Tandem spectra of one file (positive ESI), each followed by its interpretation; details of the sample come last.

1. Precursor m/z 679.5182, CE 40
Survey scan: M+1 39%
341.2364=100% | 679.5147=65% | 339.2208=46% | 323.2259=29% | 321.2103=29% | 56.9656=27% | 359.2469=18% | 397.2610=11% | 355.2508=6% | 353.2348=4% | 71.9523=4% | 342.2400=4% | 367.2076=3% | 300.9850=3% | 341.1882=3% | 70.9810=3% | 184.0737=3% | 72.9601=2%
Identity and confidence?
Tentative formulas, best first: C39H72N2O5P+, score 0.14. RT 10.6 min.

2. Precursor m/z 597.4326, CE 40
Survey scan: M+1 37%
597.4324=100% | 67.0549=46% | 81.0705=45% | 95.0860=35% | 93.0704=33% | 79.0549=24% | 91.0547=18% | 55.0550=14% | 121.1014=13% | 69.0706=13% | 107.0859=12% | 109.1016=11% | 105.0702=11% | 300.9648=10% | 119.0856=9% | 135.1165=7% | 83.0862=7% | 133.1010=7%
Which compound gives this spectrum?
Low-mass fragments fit 135.1165 C10H15+, 133.1010 C10H13+, 121.1014 C9H13+, 119.0856 C9H11+, 109.1016 C8H13+, 107.0859 C8H11+, 105.0702 C8H9+, 95.0860 C7H11+, 93.0704 C7H9+, 91.0547 C7H7+, 83.0862 C6H11+, 81.0705 C6H9+, 79.0549 C6H7+, 69.0706 C5H9+, 67.0549 C5H7+, 55.0550 C4H7+. Possible markers: 91.0547 (benzyl or tropylium). Tentative formulas, best first: C32H62NaO8+, score 0.23; C41H57O3+, score 0.10. RT 10.6 min.

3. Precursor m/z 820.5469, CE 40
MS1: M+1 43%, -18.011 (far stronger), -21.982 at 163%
637.4800=100% | 86.0970=70% (C5H12N+) | 761.4711=68% | 820.5424=45% (C44H80NNaO9P+ (precursor)) | 146.9816=37% (C2H5NaO4P+) | 300.9796=30% | 184.0740=20% | 67.0548=17% (C5H7+) | 710.1580=15% | 81.0704=13% (C6H9+) | 95.0858=12% (C7H11+) | 300.9360=11% | 71.0734=10% | 162.9559=7% | 79.0545=6% (C6H7+) | 603.8408=5% | 577.5172=5% (C35H70NaO4+) | 692.2271=5%
Annotation?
Tentative composition C44H80NNaO9P+. Estimated probability 0.66. RT 10.6 min.

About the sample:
Organism or sample type: Triticum aestivum
Instrument: Thermo Q Exactive HF-X Orbitrap
Sample: material: grain; method: positive polarity, C18; extract: 80% methanol; strain: Zhengmai 7698; chromatography: Reversed phase; Thermo Hypersil GOLD C18 (100 x 2.1mm, 1.9um); cultivar: ZM7698
Project: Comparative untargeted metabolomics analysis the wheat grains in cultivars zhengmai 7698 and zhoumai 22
